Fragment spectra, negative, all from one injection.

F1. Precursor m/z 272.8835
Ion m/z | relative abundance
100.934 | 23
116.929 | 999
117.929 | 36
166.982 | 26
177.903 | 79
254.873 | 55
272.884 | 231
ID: Likely inorganic or metal-containing ion. RT = 4.0 min Energy setting: 30.

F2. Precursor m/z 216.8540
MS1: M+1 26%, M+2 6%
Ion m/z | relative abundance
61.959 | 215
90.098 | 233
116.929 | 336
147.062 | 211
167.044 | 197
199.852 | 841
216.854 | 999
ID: Likely inorganic or metal-containing ion. RT = 4.1 min Energy setting: 30.

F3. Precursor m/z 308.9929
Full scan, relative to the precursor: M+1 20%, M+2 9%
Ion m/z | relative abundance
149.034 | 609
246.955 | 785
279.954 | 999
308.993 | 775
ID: Likely inorganic or metal-containing ion. A better scan would help confirm this. RT = 4.0 min Energy setting: 30.

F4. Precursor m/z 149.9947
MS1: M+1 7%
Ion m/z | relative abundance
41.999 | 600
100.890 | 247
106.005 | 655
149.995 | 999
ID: Tentative composition C5N3O3-. RT = 4.0 min Energy setting: 30.

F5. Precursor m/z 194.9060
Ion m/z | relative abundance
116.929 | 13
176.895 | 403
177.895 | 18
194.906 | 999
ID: Likely inorganic or metal-containing ion. RT = 4.0 min Energy setting: 30.

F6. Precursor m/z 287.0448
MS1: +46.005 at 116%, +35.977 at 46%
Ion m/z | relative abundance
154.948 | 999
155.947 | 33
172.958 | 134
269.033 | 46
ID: Likely inorganic or metal-containing ion. RT = 4.1 min Energy setting: 30.

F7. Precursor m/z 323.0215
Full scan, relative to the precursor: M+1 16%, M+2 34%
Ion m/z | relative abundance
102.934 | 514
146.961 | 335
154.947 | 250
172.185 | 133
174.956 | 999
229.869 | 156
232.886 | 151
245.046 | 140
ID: Likely inorganic or metal-containing ion. RT = 4.1 min Energy setting: 30.

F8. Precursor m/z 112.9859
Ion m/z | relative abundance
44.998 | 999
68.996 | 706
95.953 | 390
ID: Ion formula C2F3O2-; adduct and structure open. Much of the strong signal is not assigned to this ion. RT = 4.1 min Energy setting: 30.

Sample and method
Mass spectrometer: Thermo Orbitrap Exploris 120
Group: psychrophile
Treatment: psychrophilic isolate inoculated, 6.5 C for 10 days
Material: sterilized milk culture
Method: negative ion mode
Strain: isolate D73
Run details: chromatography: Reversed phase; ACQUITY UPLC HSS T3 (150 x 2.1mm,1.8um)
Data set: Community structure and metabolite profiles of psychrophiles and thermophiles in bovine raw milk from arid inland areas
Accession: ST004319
